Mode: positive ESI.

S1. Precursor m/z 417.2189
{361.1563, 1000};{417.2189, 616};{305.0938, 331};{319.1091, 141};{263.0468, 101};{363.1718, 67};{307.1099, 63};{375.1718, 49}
Candidate ion formulas, none certain: C24H34O4P+ (100% of fragment height). Neutral losses: C4H8 to 361.1563. Elutes at 1709 s.

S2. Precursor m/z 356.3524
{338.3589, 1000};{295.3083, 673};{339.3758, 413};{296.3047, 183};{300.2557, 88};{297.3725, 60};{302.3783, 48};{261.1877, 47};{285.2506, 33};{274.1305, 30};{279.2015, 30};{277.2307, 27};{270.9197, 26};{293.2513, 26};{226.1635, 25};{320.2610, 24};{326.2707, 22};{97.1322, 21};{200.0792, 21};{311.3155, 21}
Ion formula probably C22H46NO2+. Much of the strong signal is not assigned to this ion. Elutes at 1963 s.

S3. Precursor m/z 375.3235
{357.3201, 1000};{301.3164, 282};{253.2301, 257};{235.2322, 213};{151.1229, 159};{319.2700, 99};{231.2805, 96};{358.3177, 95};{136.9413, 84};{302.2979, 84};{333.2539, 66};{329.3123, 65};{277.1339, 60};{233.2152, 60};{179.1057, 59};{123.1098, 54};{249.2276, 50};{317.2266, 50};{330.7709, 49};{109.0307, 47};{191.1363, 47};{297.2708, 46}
Ion formula probably C23H44NaO2+. This ion alone may not settle the call. Much of the strong signal is not assigned to this ion. Elutes at 1424 s.

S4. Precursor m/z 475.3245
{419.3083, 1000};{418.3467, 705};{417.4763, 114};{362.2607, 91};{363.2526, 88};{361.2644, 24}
Ion formula probably C29H46O3P+. The selected precursor is its M+2 isotope peak. Elutes at 2182 s.

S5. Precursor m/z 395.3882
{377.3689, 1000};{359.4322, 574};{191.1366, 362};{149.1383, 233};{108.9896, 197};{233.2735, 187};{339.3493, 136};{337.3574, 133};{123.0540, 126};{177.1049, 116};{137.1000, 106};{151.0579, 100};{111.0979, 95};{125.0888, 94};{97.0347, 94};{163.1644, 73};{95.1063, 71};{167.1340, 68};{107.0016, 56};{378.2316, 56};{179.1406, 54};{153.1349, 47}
Ion formula C26H51O2+; adduct and structure open. A better scan would help confirm this. Much of the strong signal is not assigned to this ion. Elutes at 2561 s.

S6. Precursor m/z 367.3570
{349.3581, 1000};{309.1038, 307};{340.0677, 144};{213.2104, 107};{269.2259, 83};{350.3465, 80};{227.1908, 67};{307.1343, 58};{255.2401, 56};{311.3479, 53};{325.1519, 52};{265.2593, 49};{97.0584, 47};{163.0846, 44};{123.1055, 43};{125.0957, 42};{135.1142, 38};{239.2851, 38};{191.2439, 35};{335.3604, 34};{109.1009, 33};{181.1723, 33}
Ion formula probably C24H47O2+. Much of the strong signal is not assigned to this ion. Elutes at 2290 s.

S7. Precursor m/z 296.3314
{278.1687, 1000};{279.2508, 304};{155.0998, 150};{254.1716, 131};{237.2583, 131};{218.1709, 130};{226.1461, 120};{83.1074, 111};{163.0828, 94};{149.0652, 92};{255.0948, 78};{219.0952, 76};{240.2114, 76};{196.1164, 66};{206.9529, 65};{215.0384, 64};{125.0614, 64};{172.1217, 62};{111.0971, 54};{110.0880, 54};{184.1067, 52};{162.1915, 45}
Ion formula probably C20H42N+. Much of the strong signal is not assigned to this ion. Elutes at 2114 s.

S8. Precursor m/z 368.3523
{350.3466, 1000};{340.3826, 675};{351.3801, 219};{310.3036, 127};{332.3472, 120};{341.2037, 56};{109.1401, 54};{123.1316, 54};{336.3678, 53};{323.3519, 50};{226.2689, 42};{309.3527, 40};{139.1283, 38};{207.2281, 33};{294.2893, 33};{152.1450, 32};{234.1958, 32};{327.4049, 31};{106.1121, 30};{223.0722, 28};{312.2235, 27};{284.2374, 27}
Ion formula probably C23H46NO2+. Much of the strong signal is not assigned to this ion. Elutes at 1630 s.

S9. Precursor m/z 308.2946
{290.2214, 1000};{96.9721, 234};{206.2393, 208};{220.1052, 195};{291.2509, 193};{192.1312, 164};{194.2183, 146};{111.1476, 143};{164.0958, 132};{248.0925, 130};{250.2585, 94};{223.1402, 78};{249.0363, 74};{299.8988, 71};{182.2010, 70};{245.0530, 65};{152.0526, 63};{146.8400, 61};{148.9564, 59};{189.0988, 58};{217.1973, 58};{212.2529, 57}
Ion formula C20H38NO+; adduct and structure open. A better scan would help confirm this. Much of the strong signal is not assigned to this ion. Elutes at 1451 s.

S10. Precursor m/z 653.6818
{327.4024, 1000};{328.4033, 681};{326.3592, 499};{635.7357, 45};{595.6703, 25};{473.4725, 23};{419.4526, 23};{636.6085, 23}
Ion formula probably C42H87N2O2+. The selected precursor is its M+2 isotope peak. Elutes at 2422 s.

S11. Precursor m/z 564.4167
{564.4163, 1000} <precursor>;{480.3589, 655} <C30H46N3O2+ (C5H8O lost)>;{508.3537, 284} <C31H46N3O3+ (C4H8 lost)>;{424.2961, 85} <C26H38N3O2+>;{396.3002, 22};{546.4050, 20}
Ion formula probably C35H54N3O3+. Elutes at 1402 s.

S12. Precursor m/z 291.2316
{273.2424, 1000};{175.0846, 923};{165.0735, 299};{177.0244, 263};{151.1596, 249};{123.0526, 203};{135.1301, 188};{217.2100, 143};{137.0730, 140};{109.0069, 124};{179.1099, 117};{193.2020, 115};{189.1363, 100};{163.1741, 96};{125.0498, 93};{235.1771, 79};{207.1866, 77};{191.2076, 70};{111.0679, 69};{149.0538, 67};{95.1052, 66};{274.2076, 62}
Ion formula C19H31O2+; adduct and structure open. A better scan would help confirm this. Much of the strong signal is not assigned to this ion. Elutes at 1425 s.

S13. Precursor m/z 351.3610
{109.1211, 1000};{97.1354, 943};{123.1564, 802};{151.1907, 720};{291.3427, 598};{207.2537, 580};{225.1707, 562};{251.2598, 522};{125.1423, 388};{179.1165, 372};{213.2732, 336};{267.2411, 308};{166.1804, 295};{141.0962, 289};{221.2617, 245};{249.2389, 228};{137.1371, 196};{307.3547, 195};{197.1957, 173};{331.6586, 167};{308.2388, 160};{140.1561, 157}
Ion formula probably C24H47O+. A better scan would help confirm this. Much of the strong signal is not assigned to this ion. Elutes at 2450 s.

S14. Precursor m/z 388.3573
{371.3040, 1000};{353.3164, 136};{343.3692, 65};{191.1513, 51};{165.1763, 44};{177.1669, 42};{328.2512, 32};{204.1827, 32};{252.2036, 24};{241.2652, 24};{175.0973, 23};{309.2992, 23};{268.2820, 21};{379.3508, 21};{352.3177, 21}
Ion formula probably C26H46NO+. A better scan would help confirm this. Much of the strong signal is not assigned to this ion. Elutes at 2510 s.

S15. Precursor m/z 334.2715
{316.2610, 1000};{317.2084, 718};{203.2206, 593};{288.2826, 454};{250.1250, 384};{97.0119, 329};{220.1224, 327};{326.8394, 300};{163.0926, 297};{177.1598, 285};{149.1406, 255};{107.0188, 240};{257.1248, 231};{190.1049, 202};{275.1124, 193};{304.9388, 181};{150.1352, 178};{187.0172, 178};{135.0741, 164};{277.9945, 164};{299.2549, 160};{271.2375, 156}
Neutral losses: H2O to 316.2610. Elutes at 1940 s.

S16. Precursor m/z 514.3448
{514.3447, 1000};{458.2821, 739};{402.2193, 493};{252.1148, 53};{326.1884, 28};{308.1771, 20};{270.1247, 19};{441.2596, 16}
Candidate ion formulas, none certain: C31H49NO3P+ (92% of fragment height). Neutral losses: C4H8 to 458.2821. Elutes at 2155 s.

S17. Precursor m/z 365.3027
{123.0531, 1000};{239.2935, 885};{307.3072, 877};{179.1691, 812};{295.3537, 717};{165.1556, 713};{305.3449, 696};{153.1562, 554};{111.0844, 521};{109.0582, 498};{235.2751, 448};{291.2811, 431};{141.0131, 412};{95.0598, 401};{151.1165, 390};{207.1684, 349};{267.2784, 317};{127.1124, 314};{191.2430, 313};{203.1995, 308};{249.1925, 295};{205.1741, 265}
By mass alone: 127.1124 C8H15O+, 95.0598 C5H7N2+. Elutes at 2372 s.

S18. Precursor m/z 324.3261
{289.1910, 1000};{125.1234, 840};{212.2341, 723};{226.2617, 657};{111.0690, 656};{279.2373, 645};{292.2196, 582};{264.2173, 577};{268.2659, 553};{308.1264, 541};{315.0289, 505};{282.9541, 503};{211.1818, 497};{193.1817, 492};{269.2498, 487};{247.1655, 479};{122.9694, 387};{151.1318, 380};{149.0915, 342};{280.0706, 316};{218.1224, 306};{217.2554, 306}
Unassigned. Elutes at 2265 s.

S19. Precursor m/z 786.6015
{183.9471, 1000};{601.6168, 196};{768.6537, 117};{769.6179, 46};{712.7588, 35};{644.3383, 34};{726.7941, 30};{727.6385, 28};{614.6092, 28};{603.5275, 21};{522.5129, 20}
Ion formula probably C44H85NO8P+. Much of the strong signal is not assigned to this ion. Elutes at 2017 s.

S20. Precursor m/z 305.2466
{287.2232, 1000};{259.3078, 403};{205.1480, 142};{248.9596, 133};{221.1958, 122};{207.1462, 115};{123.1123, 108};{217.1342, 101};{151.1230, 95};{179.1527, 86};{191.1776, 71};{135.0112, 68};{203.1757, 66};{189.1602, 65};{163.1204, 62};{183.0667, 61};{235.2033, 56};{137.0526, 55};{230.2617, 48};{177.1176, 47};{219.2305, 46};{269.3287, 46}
Ion formula C20H33O2+; adduct and structure open. A better scan would help confirm this. Much of the strong signal is not assigned to this ion. Elutes at 1391 s.

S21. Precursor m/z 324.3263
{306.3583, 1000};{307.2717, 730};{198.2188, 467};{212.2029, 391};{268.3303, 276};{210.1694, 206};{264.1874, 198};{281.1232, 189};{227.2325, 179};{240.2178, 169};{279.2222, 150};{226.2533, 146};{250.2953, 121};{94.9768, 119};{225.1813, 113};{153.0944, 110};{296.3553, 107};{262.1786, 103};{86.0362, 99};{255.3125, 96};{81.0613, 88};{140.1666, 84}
Ion formula C21H42NO+; adduct and structure open. A better scan would help confirm this. Much of the strong signal is not assigned to this ion. Elutes at 2032 s.

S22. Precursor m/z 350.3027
{320.2927, 1000} <C19H39NNaO+ (CH2O lost)>;{95.0851, 110} <C7H11+>;{123.1163, 93} <C9H15+>;{280.7607, 88};{96.1097, 79};{323.9071, 78};{110.0360, 76};{149.1644, 76};{103.9446, 65}
Ion formula probably C20H41NNaO2+. Elutes at 1935 s.

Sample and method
Organism: Homo sapiens
MS platform: LTQ Orbitrap Velos
Preparation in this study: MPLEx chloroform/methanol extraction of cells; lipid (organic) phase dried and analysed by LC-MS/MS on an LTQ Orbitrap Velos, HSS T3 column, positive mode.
Run details: material: primary lung fibroblasts; method: lipidomics LC-MS/MS, positive mode, HSS T3, LTQ Orbitrap Velos; treatment: icMERS-CoV infection; time: 0 h
Title: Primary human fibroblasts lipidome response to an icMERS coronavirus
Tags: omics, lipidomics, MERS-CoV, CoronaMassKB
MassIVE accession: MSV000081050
